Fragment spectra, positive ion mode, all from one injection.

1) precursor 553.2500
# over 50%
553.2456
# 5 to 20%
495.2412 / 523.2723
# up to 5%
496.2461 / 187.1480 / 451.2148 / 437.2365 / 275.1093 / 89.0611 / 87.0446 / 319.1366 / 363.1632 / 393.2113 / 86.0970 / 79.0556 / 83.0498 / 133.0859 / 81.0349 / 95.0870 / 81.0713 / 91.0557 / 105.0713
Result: Small ions: 87.0446 C4H7O2+, 86.0970 C5H12N+, 83.0498 C5H7O+. tR 141 s.

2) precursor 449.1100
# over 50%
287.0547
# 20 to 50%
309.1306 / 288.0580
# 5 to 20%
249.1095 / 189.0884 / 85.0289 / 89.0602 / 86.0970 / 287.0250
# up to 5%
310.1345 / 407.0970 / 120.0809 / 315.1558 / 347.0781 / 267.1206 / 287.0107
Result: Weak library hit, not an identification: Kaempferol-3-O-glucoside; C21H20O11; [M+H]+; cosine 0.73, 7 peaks. Small ions: 89.0602 C4H9O2+, 86.0970 C5H12N+, 85.0289 C4H5O2+. tR 146 s.

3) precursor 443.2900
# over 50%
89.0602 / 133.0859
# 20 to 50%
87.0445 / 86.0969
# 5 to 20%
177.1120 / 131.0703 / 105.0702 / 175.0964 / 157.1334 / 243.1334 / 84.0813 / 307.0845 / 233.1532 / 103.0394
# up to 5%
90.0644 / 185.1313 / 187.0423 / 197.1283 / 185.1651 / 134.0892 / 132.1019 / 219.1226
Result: Small ions: 105.0702 C8H9+, 103.0394 C4H7O3+, 89.0602 C4H9O2+, 87.0445 C4H7O2+, 86.0969 C5H12N+, 84.0813 C5H10N+. Commonly read as 89.0602 (polyethylene glycol unit), 86.0969 (leucine or isoleucine immonium), though other structures fit. tR 153 s.

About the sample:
Source: Homo sapiens
Instrument: Q Exactive
Preparation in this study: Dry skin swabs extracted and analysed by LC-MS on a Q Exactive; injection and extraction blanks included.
Time: 12 days since placement
Clinical group: post rupture
Material: skin swab, left hip (dry swab)
Data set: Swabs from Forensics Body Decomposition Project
